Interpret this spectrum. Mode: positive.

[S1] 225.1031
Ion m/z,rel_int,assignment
225.1034,999,precursor
81.0450,732,C4H5N2+
125.0711,167,C6H9N2O+
121.0651,67,C8H9O+
207.0990,55,
180.1015,44,
Annotation: Ion formula probably C14H13N2O+. tR 1.7 min.

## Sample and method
Source: Amycolatopsis
Instrument: Q-Exactive
Preparation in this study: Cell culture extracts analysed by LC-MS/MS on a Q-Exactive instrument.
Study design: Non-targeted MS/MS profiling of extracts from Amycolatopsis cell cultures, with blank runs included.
Material: cell culture extract
Method: Q-Exactive LC-MS/MS
Data set: Amycolatopsis Extracts
